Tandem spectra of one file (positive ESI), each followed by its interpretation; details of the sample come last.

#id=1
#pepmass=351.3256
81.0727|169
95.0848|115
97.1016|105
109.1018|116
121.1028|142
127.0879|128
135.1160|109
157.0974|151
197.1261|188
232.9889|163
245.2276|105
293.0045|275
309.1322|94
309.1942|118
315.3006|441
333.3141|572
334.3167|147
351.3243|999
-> Tentatively the lipid FA 23:2 (C23H42O2, [M+H]+). It comes off at 3.9 min.

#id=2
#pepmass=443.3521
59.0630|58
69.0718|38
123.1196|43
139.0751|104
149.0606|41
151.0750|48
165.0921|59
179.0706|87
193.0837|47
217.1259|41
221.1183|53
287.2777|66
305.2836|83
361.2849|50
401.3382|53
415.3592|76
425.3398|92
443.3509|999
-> The ion is C29H47O3+. This ion alone may not settle the call. It comes off at 4.3 min.

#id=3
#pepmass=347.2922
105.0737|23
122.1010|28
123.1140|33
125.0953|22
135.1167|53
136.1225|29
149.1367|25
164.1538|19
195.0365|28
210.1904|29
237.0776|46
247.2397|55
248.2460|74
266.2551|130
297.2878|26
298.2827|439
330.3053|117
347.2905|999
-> The ion is C21H40NaO2+. This ion alone may not settle the call. It comes off at 4.0 min.

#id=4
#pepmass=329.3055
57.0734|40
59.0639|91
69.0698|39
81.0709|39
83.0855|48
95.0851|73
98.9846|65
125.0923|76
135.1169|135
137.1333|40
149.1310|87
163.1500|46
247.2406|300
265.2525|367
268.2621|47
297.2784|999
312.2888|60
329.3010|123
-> Precursor loses CH4O to 297.2784. Fragments with one fitting formula: 95.0851 C7H11+. It comes off at 3.9 min.

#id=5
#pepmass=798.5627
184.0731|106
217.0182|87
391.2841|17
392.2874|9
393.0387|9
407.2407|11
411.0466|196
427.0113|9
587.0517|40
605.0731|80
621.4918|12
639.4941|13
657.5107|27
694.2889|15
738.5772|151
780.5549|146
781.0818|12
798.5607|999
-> Tentative composition C44H81NO9P+. Estimated probability 0.71. It comes off at 4.3 min.
Fragment ions: 184.0731 C5H15NO4P+; 391.2841 C24H39O4+; 780.5549 C44H79NO8P+ (H2O lost); 798.5607 C44H81NO9P+ (precursor)

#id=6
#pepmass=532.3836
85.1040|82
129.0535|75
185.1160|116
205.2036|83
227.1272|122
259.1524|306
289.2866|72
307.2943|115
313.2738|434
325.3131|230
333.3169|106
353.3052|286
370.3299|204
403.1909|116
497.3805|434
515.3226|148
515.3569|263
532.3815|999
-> Precursor loses NH3 to 515.3569, C6H10O5 to 370.3299. It comes off at 4.0 min.

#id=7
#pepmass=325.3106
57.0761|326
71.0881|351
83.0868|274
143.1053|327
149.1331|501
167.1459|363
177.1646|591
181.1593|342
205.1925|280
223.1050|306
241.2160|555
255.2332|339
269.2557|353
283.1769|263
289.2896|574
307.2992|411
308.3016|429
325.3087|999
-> The ion is C21H41O2+. It comes off at 4.0 min.

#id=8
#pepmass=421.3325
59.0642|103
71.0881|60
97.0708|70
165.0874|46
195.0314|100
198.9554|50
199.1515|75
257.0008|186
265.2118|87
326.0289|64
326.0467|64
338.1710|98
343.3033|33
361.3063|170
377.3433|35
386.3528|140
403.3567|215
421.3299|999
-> Tentative composition C26H45O4+. This ion alone may not settle the call. It comes off at 3.9 min.

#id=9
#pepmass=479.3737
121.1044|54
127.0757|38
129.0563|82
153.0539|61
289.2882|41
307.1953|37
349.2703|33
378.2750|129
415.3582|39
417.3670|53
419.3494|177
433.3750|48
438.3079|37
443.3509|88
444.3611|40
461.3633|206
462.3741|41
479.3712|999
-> The ion is C29H51O5+. It comes off at 4.3 min.

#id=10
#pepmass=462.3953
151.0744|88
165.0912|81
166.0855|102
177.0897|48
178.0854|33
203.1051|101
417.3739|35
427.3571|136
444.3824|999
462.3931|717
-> Tentative composition C29H52NO3+. Estimated probability 0.67. It comes off at 4.0 min.
Fragment ions: 165.0912 C10H13O2+; 166.0855 C9H12NO2+; 427.3571 C29H47O2+ (H2O + NH3 lost); 444.3824 C29H50NO2+ (H2O lost); 462.3931 C29H52NO3+ (precursor)

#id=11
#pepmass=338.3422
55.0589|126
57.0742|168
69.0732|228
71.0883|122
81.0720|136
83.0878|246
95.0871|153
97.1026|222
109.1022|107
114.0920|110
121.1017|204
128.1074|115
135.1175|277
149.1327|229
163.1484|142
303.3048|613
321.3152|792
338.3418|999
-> Tentatively the lipid FA 22:1 amide (C22H43NO, [M+H]+). Estimated probability 0.51. It comes off at 4.4 min.
Fragment ions: 109.1022 C8H13+; 114.0920 C6H12NO+; 121.1017 C9H13+; 128.1074 C7H14NO+; 135.1175 C10H15+; 149.1327 C11H17+; 163.1484 C12H19+; 303.3048 C22H39+ (H2O + NH3 lost); 321.3152 C22H41O+ (NH3 lost); 338.3418 C22H44NO+ (precursor)

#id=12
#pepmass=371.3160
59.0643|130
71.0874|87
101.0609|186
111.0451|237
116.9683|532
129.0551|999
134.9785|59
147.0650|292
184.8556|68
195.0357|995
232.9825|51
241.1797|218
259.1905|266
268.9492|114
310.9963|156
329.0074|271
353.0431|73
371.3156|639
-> [M+H]+ of C22H42O4, probably Di(2-ethylhexyl) adipate, CCCCC(CC)COC(=O)CCCCC(=O)OCC(CC)CCCC. It comes off at 4.1 min.

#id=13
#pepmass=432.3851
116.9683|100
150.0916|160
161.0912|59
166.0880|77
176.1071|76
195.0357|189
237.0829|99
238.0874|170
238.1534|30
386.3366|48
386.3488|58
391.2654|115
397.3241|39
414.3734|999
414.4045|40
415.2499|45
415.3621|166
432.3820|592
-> Tentative composition C28H50NO2+. Estimated probability 0.86. It comes off at 4.4 min.
Ranked candidates for C28H49NO2 [M+H]+: Cc1c(C)c2c(c(N)c1O)CCC(C)(CCCC(C)CCCC(C)CCCC(C)C)O2: 13%; not listed: 87%
Fragment ions: 150.0916 C9H12NO+; 176.1071 C11H14NO+; 414.3734 C28H48NO+ (H2O lost); 432.3820 C28H50NO2+ (precursor)

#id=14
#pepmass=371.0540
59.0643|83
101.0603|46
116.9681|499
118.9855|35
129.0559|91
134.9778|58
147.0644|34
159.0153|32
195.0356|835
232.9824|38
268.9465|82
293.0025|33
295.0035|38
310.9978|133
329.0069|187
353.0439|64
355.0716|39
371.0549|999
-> Reads as metal adduct ion. Estimated probability 0.78. It comes off at 4.3 min.

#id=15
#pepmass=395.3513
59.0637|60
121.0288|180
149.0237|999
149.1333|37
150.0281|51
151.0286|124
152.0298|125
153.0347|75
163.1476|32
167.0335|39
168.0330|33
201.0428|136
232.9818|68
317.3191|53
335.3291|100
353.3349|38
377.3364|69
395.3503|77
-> Tentative composition C25H47O3+. It comes off at 3.9 min.

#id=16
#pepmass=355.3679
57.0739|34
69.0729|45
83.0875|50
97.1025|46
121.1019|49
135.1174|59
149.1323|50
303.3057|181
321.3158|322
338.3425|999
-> Tentative composition C22H47N2O+. Estimated probability 0.81. It comes off at 4.4 min.
Fragment ions: 121.1019 C9H13+; 135.1174 C10H15+; 149.1323 C11H17+; 338.3425 C22H44NO+ (NH3 lost)

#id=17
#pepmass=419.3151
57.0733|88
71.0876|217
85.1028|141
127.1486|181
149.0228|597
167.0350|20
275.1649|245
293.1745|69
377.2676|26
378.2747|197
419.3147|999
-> [M+H]+ of C26H42O4; probably Diisononyl phthalate, CC(C)CCCCCCOC(=O)c1ccccc1C(=O)OCCCCCCC(C)C or a near isomer. Estimated probability 0.87. It comes off at 4.3 min.
Ranked candidates for C26H42O4 [M+H]+: Diisononyl phthalate, CC(C)CCCCCCOC(=O)c1ccccc1C(=O)OCCCCCCC(C)C: 38%; Bis(3,5,5-trimethylhexyl) phthalate, CC(CCOC(=O)c1ccccc1C(=O)OCCC(C)CC(C)(C)C)CC(C)(C)C: 8%; not listed: 54%
Fragment ions: 127.1486 C9H19+; 149.0228 C8H5O3+; 275.1649 C17H23O3+; 293.1745 C17H25O4+; 377.2676 C23H37O4+ (C3H6 lost); 378.2747 C23H38O4+•; 419.3147 C26H43O4+ (precursor)

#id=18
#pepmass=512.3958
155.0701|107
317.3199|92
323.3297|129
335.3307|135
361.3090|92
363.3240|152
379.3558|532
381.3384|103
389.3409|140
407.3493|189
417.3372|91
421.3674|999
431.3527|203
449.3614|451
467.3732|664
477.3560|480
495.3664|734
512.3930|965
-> C29H54NO6+; most likely C29H50O6 as [M+NH4]+. No structure assigned. Estimated probability 0.88. It comes off at 3.8 min.
Fragment ions: 155.0701 C8H11O3+; 317.3199 C23H41+; 323.3297 C22H43O+; 335.3307 C23H43O+; 361.3090 C24H41O2+; 363.3240 C24H43O2+; 379.3558 C25H47O2+; 381.3384 C24H45O3+; 389.3409 C26H45O2+; 417.3372 C27H45O3+ (C2H9NO3 lost); 421.3674 C27H49O3+ (C2H5NO3 lost); 431.3527 C28H47O3+ (CH7NO3 lost); 449.3614 C28H49O4+ (CH5NO2 lost); 467.3732 C28H51O5+ (CH3NO lost); 477.3560 C29H49O5+ (H2O + NH3 lost); 495.3664 C29H51O6+ (NH3 lost); 512.3930 C29H54NO6+ (precursor)

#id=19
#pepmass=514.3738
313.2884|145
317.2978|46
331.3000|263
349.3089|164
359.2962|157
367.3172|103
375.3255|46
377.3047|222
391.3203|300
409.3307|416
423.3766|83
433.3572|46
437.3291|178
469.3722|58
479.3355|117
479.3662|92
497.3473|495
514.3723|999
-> Precursor loses NH3 to 497.3473, H2O + NH3 to 479.3355. It comes off at 3.8 min.

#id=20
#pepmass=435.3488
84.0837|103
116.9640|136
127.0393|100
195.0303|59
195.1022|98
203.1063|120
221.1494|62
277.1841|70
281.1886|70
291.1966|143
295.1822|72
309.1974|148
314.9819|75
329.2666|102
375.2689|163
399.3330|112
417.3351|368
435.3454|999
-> Fragments with one fitting formula: 127.0393 C6H7O3+. It comes off at 4.0 min.

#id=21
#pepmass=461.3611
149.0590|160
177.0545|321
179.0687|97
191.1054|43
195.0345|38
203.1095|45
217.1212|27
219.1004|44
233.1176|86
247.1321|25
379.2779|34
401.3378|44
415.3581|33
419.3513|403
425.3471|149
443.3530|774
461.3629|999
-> C29H49O4+; most likely C29H48O4 as [M+H]+. No structure assigned. Estimated probability 0.82. It comes off at 4.3 min.
Ranked candidates for C29H48O4 [M+H]+: Cc1c(O)c(C)c(C(=O)O)c2c1CCC(C)(CCCC(C)CCCC(C)CCCC(C)C)O2: 6%; Cc1c(C)c2c(c(C(=O)O)c1O)CCC(C)(CCCC(C)CCCC(C)CCCC(C)C)O2: 5%; not listed: 89%
Fragment ions: 149.0590 C9H9O2+; 177.0545 C10H9O3+; 233.1176 C14H17O3+; 415.3581 C28H47O2+ (CH2O2 lost); 419.3513 C27H47O3+ (C2H2O lost); 443.3530 C29H47O3+ (H2O lost); 461.3629 C29H49O4+ (precursor)

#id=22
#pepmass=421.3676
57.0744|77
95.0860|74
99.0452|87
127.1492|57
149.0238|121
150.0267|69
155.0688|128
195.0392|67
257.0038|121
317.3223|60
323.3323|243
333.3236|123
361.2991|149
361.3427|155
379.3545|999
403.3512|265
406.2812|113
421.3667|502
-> Fragments with one fitting formula: 127.1492 C9H19+, 95.0860 C7H11+. It comes off at 4.3 min.

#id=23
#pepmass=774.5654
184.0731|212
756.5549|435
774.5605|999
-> Probably PC 34:2;O, C42H80NO9P, as [M+H]+. Estimated probability 0.75. It comes off at 4.3 min.
Fragment ions: 184.0731 C5H15NO4P+; 756.5549 C42H79NO8P+ (H2O lost); 774.5605 C42H81NO9P+ (precursor)

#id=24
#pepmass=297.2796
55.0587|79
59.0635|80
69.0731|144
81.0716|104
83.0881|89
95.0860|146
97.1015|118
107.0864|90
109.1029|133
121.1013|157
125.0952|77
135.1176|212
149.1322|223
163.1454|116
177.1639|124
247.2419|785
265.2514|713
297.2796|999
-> C19H37O2+; most likely C19H36O2 as [M+H]+. No structure assigned. Estimated probability 0.81. It comes off at 3.9 min.
Fragment ions: 95.0860 C7H11+; 97.1015 C7H13+; 107.0864 C8H11+; 121.1013 C9H13+; 125.0952 C8H13O+; 135.1176 C10H15+; 149.1322 C11H17+; 247.2419 C18H31+ (CH6O2 lost); 265.2514 C18H33O+ (CH4O lost); 297.2796 C19H37O2+ (precursor)

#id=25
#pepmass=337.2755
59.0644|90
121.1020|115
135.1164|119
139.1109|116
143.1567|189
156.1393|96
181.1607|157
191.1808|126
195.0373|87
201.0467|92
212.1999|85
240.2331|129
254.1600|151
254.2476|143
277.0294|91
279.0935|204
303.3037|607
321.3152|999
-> Fragments with one fitting formula: 135.1164 C10H15+, 121.1020 C9H13+. It comes off at 4.4 min.

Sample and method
Species: Homo sapiens
Sample metadata: material: white subcutaneous adipose tissue; method: QTOF positive mode
Dataset: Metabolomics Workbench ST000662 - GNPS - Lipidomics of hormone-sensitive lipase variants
